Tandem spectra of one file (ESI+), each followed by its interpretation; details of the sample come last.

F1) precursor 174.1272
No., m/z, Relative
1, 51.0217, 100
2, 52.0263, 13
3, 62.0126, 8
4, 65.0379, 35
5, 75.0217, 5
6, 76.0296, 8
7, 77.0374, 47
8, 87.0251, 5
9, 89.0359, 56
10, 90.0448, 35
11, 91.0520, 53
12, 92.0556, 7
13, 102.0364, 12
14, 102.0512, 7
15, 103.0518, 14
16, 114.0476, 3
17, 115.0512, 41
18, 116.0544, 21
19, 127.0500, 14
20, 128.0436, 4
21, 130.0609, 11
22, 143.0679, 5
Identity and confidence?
The ion is C12H16N+. This scan alone may not settle the call. Much of the strong signal is not assigned to this ion. Eluted at 2.9 min.

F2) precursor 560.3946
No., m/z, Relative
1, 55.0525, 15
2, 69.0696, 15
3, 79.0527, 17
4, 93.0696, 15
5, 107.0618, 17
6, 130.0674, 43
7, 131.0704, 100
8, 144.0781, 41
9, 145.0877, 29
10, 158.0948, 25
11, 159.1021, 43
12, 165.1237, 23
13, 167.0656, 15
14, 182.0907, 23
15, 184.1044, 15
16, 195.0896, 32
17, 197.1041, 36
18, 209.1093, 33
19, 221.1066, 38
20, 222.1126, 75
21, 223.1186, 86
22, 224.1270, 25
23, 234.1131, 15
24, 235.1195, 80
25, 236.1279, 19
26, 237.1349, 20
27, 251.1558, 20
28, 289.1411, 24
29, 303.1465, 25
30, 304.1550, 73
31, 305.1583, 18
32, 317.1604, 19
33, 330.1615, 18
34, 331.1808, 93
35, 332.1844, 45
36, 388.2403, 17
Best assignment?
Fragments with one fitting formula: 69.0696 C5H9+, 55.0525 C4H7+. Eluted at 2.9 min.

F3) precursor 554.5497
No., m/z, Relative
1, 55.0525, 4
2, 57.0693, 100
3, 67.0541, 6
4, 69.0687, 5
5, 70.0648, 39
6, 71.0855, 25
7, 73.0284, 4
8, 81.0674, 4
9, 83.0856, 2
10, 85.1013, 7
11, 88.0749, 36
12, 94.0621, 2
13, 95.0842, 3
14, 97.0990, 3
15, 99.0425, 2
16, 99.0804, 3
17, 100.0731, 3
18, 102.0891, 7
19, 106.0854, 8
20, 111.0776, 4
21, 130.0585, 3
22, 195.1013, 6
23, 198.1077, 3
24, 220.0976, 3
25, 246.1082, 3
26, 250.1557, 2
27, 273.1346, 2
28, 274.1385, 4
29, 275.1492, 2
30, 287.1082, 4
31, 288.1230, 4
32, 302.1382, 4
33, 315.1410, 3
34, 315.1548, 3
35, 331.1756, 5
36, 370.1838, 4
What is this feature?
Best ion formula, uncertain: C35H72NO3+. Eluted at 2.9 min.
Peaks:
85.1013 = C6H13+
71.0855 = C5H11+
69.0687 = C5H9+
67.0541 = C5H7+
57.0693 = C4H9+

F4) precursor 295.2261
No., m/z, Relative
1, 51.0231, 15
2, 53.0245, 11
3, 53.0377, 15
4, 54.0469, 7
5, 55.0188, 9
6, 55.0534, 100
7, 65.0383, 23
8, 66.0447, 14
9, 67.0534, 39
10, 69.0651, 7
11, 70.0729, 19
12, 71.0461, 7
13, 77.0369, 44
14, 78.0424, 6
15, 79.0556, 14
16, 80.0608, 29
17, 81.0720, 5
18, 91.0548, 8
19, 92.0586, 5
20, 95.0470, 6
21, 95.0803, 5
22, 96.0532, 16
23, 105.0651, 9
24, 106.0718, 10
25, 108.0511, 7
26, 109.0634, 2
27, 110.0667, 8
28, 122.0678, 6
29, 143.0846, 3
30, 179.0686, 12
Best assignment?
Ion C18H31O3+, likely [M+H]+ of C18H30O3; structure open. Eluted at 2.7 min.
Peaks:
91.0548 = C7H7+
79.0556 = C6H7+
77.0369 = C6H5+
67.0534 = C5H7+
65.0383 = C5H5+
55.0534 = C4H7+
55.0188 = C3H3O+
53.0377 = C4H5+
51.0231 = C4H3+

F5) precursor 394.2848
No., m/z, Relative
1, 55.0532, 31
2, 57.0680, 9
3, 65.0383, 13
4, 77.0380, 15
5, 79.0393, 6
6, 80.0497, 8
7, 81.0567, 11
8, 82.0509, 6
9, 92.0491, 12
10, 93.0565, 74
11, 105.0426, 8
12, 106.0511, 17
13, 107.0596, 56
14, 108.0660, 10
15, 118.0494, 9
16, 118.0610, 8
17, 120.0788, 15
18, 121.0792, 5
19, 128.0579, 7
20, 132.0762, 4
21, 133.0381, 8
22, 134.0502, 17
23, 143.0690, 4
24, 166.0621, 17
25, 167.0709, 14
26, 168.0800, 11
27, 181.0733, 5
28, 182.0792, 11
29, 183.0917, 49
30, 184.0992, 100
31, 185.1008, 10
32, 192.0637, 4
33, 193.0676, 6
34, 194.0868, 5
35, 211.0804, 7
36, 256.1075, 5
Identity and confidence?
Fragments with one fitting formula: 118.0494 C4H8NO3+, 80.0497 C5H6N+, 55.0532 C4H7+. Eluted at 2.7 min.

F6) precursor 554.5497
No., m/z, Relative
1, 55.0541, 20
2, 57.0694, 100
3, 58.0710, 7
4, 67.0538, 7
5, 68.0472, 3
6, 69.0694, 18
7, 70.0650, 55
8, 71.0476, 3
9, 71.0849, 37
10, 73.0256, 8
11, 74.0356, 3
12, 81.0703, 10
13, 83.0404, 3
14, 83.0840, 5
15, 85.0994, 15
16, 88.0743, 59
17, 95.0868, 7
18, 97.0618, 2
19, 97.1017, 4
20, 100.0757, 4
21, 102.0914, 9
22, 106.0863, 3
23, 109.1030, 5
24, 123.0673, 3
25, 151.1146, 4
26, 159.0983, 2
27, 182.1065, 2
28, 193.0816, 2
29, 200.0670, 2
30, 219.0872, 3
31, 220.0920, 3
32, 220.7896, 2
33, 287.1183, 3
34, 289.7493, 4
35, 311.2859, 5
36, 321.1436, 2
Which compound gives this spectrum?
Best ion formula, uncertain: C35H72NO3+. Eluted at 2.8 min.
Peaks:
95.0868 = C7H11+
85.0994 = C6H13+
83.0840 = C6H11+
81.0703 = C6H9+
71.0849 = C5H11+
69.0694 = C5H9+
67.0538 = C5H7+
57.0694 = C4H9+
55.0541 = C4H7+

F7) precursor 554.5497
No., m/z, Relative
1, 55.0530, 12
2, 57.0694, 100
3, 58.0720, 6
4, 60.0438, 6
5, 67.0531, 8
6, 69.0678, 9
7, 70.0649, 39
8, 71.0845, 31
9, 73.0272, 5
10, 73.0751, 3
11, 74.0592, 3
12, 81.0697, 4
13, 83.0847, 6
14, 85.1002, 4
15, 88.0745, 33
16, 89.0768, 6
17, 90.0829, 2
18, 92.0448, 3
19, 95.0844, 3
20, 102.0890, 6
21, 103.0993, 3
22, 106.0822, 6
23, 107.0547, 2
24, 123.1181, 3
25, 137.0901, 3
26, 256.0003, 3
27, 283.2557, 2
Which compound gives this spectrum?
Best ion formula, uncertain: C35H72NO3+. Eluted at 2.8 min.
Peaks:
85.1002 = C6H13+
83.0847 = C6H11+
81.0697 = C6H9+
73.0272 = C3H5O2+
71.0845 = C5H11+
67.0531 = C5H7+
57.0694 = C4H9+
55.0530 = C4H7+

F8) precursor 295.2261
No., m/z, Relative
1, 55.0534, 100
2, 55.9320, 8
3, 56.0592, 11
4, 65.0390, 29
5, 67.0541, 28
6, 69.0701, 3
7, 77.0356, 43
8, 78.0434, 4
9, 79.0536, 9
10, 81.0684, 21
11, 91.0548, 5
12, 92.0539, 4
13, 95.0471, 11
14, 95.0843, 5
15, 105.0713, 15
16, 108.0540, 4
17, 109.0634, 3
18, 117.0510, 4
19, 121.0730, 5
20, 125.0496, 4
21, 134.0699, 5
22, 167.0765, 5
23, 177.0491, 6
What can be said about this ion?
Best ion formula, uncertain: C18H31O3+. This scan alone may not settle the call. Eluted at 2.7 min.
Peaks:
95.0843 = C7H11+
91.0548 = C7H7+
81.0684 = C6H9+
79.0536 = C6H7+
67.0541 = C5H7+
65.0390 = C5H5+
55.0534 = C4H7+

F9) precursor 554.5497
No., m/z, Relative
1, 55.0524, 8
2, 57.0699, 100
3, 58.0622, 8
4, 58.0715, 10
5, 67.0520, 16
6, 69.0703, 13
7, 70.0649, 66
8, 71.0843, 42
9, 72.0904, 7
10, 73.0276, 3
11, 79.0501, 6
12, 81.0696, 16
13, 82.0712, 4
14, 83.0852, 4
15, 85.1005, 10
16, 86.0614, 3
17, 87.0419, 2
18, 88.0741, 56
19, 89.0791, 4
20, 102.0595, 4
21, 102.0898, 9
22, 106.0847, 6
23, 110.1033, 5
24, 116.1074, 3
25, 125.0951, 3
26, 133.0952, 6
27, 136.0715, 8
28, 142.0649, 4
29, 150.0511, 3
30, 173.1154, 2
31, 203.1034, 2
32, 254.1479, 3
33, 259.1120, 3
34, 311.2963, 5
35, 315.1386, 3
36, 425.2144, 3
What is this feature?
Best ion formula, uncertain: C35H72NO3+. Eluted at 2.8 min.
Peaks:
311.2963 = C20H39O2+
85.1005 = C6H13+
83.0852 = C6H11+
81.0696 = C6H9+
71.0843 = C5H11+
69.0703 = C5H9+
57.0699 = C4H9+

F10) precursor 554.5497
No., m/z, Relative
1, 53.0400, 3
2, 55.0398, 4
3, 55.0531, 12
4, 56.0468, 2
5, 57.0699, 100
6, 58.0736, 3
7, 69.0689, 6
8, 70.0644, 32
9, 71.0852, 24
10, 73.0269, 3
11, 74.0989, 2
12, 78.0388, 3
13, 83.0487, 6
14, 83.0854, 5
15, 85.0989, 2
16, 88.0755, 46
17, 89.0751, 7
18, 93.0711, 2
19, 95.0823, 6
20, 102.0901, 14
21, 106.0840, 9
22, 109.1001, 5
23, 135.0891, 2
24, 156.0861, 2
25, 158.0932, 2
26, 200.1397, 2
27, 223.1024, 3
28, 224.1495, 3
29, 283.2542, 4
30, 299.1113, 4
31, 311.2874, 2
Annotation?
Best ion formula, uncertain: C35H72NO3+. Eluted at 2.7 min.
Peaks:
109.1001 = C8H13+
83.0854 = C6H11+
83.0487 = C5H7O+
71.0852 = C5H11+
69.0689 = C5H9+
57.0699 = C4H9+
55.0531 = C4H7+

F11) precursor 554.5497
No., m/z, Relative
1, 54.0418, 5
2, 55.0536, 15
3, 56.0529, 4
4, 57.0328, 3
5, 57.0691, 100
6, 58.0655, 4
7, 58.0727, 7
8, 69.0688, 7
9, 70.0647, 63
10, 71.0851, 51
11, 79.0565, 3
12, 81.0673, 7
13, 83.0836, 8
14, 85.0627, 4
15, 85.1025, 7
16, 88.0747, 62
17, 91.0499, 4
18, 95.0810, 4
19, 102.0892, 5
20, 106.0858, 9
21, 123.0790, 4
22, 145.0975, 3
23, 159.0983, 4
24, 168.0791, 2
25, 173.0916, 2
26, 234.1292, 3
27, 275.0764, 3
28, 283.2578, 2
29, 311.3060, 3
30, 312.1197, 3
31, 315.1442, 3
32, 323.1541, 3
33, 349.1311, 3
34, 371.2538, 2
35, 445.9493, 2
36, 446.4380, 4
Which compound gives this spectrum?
Best ion formula, uncertain: C35H72NO3+. Eluted at 2.8 min.
Peaks:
85.1025 = C6H13+
71.0851 = C5H11+
69.0688 = C5H9+
57.0691 = C4H9+
55.0536 = C4H7+

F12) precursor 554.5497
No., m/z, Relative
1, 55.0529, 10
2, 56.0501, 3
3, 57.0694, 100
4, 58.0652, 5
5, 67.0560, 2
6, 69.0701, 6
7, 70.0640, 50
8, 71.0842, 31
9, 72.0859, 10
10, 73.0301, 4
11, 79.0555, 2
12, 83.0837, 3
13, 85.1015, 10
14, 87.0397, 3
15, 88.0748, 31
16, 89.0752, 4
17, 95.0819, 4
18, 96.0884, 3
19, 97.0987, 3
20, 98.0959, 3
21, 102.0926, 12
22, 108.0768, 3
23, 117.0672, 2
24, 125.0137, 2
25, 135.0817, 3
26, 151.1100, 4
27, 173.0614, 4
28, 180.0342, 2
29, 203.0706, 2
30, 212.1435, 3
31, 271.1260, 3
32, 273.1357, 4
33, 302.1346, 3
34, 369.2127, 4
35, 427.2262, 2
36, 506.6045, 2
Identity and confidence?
Best ion formula, uncertain: C35H72NO3+. Eluted at 3.0 min.
Peaks:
85.1015 = C6H13+
71.0842 = C5H11+
69.0701 = C5H9+
57.0694 = C4H9+
55.0529 = C4H7+

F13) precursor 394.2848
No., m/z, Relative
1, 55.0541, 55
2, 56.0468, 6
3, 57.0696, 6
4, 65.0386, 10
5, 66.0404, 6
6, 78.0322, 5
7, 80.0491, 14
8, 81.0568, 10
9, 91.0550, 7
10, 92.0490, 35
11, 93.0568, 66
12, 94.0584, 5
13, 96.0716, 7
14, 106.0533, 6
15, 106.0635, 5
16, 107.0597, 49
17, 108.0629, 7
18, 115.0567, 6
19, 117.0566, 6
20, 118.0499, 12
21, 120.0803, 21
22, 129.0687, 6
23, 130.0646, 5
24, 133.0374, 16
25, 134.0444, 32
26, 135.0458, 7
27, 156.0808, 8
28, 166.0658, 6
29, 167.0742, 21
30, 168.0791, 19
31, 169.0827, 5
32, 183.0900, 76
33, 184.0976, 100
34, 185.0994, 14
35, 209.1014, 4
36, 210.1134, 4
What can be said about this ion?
Fragments with one fitting formula: 156.0808 C11H10N+, 65.0386 C5H5+, 57.0696 C4H9+, 55.0541 C4H7+. Eluted at 2.7 min.

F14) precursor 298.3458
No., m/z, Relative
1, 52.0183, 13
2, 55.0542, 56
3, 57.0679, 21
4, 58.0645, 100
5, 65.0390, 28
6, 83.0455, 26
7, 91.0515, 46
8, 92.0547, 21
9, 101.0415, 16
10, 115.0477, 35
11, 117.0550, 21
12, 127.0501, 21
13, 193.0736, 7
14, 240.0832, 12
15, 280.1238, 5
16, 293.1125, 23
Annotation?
The ion is C20H44N+. Much of the strong signal is not assigned to this ion. Eluted at 2.9 min.

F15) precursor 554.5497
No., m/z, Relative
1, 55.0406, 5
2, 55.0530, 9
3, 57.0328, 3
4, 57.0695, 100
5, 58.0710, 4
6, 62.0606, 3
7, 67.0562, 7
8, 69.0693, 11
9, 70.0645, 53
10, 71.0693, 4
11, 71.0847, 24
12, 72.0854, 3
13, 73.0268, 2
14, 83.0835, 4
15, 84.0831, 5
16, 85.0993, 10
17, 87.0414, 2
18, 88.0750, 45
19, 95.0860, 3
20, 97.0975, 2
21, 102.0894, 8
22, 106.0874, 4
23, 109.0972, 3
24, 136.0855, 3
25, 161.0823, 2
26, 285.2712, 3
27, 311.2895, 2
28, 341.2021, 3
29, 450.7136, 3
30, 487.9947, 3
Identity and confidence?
Best ion formula, uncertain: C35H72NO3+. Eluted at 2.8 min.
Peaks:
85.0993 = C6H13+
71.0847 = C5H11+
69.0693 = C5H9+
57.0695 = C4H9+
55.0530 = C4H7+

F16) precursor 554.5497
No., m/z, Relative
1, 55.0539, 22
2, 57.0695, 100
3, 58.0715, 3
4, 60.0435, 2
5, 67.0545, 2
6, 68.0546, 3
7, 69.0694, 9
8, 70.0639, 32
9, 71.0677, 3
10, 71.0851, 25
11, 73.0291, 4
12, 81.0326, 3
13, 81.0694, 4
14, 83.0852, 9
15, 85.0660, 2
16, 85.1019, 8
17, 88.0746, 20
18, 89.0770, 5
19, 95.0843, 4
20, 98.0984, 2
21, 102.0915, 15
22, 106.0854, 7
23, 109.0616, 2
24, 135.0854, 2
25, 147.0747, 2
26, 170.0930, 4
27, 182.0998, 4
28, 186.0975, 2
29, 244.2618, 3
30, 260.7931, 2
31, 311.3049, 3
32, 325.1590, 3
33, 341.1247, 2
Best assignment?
Best ion formula, uncertain: C35H72NO3+. Eluted at 2.8 min.
Peaks:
85.1019 = C6H13+
83.0852 = C6H11+
71.0851 = C5H11+
69.0694 = C5H9+
57.0695 = C4H9+
55.0539 = C4H7+

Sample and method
Species: Antarctic bacteria
MS platform: Agilent QTOF
Preparation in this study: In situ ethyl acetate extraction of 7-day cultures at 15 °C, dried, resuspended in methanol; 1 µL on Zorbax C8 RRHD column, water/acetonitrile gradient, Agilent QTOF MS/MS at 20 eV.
Medium: ISP2
Project: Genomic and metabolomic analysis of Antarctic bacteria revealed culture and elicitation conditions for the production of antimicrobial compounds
